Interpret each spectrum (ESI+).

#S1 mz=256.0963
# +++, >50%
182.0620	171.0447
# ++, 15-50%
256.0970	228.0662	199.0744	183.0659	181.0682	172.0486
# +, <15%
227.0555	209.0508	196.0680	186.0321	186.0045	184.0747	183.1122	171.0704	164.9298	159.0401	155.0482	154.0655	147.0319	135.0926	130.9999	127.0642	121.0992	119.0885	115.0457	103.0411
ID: Best ion formula, uncertain: C15H14NO3+. Elutes at 6.8 min.
Annotated peaks: 256.0970 precursor | 228.0662 C13H10NO3+ loss of C2H4 | 199.0744 C13H11O2+ loss of C2H3NO | 184.0747 C12H10NO+ loss of C3H4O2 | 182.0620 C12H8NO+ loss of C3H6O2 | 171.0447 C11H7O2+ loss of C4H7NO | 155.0482 C11H7O+ loss of C4H7NO2 | 154.0655 C11H8N+ loss of C4H6O3 | 103.0411 C4H7O3+ loss of C11H7N

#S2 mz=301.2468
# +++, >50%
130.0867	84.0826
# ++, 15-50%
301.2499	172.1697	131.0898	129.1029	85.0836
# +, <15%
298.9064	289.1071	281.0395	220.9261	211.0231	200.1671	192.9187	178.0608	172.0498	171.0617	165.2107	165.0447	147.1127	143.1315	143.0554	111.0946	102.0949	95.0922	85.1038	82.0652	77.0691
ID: [M+H]+ of C16H32N2O3; probably Lys-C10:0, CCCCCCCCCC(=O)NC(CCCCN)C(=O)O or a near isomer. Likely class: Carboxylic acids and derivatives. Elutes at 5.5 min.
Annotated peaks: 301.2499 precursor | 200.1671 C11H22NO2+ loss of C5H11NO | 172.1697 C10H22NO+ loss of C6H11NO2 | 147.1127 C6H15N2O2+ loss of C10H18O | 130.0867 C6H12NO2+ loss of C10H21NO | 129.1029 C6H13N2O+ loss of C10H20O2 | 84.0826 C5H10N+ | 82.0652 C5H8N+
Ranked candidates for C16H32N2O3 [M+H]+: Lys-C10:0, CCCCCCCCCC(=O)NC(CCCCN)C(=O)O 0.43 | C10:0 N-Acyl Lysine, CCCCCCCCCC(=O)NCCCCC(N)C(=O)O 0.03 | not listed 0.54

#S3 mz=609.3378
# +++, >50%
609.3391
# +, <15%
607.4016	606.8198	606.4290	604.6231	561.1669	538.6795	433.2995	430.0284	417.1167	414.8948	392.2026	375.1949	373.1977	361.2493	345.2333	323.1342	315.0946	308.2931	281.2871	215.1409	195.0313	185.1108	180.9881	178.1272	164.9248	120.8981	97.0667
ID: Fragments with one fitting formula: 97.0667 C6H9O+. No confident formula. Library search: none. Elutes at 8.0 min.

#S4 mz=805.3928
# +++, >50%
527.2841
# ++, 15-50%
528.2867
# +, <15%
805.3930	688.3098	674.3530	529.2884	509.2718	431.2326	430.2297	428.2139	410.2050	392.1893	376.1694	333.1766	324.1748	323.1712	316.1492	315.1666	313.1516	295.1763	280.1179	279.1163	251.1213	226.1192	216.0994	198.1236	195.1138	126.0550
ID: Likely formula C37H56N8O10S ([M+H]+, ion C37H57N8O10S+). Elutes at 4.3 min.
Annotated peaks: 805.3930 precursor | 226.1192 C10H16N3O3+
Ranked candidates for C37H56N8O10S [M+H]+: CSCCC(N)C(=O)NC(Cc1ccccc1)C(=O)N1CCCC1C(=O)N1CCCC1C(=O)NC(CCC(N)=O)C(=O)NC(CO)C(=O)NC(C(=O)O)C(C)C (in silico) 0.21 | not listed 0.79

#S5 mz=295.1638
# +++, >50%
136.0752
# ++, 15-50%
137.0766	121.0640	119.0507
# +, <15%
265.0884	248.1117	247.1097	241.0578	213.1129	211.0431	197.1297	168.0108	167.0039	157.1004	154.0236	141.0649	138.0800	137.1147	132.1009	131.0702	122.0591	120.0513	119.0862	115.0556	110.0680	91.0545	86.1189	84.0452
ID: Likely formula C15H22N2O4 ([M+H]+, ion C15H23N2O4+). Elutes at 1.5 min.
Annotated peaks: 247.1097 C13H15N2O3+ loss of C2H8O | 213.1129 C11H17O4+ loss of C4H6N2 | 197.1297 C10H17N2O2+ loss of C5H6O2 | 157.1004 C12H13+ loss of C3H10N2O4 | 141.0649 C6H9N2O2+ loss of C9H14O2 | 136.0752 C8H10NO+ loss of C7H13NO3 | 132.1009 C6H14NO2+ loss of C9H9NO2 | 131.0702 C6H11O3+ loss of C9H12N2O | 122.0591 C7H8NO+ loss of C8H15NO3 | 121.0640 C8H9O+ loss of C7H14N2O3 | 119.0862 C9H11+ loss of C6H12N2O4 | 119.0507 C8H7O+ loss of C7H16N2O3 | 115.0556 C9H7+ loss of C6H16N2O4 | 91.0545 C7H7+ | 84.0452 C4H6NO+

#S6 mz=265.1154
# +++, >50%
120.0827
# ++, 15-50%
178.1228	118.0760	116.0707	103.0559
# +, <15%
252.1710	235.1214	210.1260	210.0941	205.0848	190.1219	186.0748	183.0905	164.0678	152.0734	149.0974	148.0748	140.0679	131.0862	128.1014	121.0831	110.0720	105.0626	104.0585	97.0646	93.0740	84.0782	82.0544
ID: Best ion formula, uncertain: C11H18N2NaO4+. This ion alone may not settle the call. Elutes at 3.2 min.
Annotated peaks: 205.0848 C10H14NaO3+ loss of CH4N2O | 190.1219 C10H17NNaO+ loss of CHNO3 | 164.0678 C7H11NNaO2+ loss of C4H7NO2 | 149.0974 C10H13O+ loss of CH5N2NaO3 | 140.0679 C5H11NNaO2+ loss of C6H7NO2 | 131.0862 C10H11+ loss of CH7N2NaO4 | 120.0827 C8H10N+ loss of C3H8NNaO4 | 116.0707 C5H10NO2+ loss of C6H8NNaO2 | 103.0559 C8H7+ loss of C3H11N2NaO4

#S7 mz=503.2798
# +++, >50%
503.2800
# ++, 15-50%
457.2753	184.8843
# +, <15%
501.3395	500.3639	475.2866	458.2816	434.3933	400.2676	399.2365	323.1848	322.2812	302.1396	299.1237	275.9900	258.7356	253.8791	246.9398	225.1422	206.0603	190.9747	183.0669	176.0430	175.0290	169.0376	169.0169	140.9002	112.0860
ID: Neutral losses: CO to 475.2866, CH2O2 to 457.2753. No confident formula. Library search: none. Elutes at 9.8 min.

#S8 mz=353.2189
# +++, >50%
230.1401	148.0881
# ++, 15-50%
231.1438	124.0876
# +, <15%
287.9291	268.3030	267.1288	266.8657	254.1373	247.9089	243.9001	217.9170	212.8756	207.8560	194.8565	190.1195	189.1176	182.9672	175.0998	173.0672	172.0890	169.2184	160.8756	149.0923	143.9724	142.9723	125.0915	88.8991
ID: Ranked ion formulas (unconfirmed): C17H29N4O4+, score 0.11. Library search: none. Elutes at 10.0 min.

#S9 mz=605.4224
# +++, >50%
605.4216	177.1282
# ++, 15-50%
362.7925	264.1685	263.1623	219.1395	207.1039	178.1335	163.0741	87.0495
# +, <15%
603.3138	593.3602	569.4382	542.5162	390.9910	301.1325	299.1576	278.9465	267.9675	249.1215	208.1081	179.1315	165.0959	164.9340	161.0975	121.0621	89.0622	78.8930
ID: Best ion formula, uncertain: C30H62NaO10+. This ion alone may not settle the call. Elutes at 8.0 min.

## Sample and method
Organism or sample type: Staphylococcus aureus
MS platform: maxis
Preparation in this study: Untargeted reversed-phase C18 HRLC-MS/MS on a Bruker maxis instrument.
Sample: medium: CA-MHB
Study: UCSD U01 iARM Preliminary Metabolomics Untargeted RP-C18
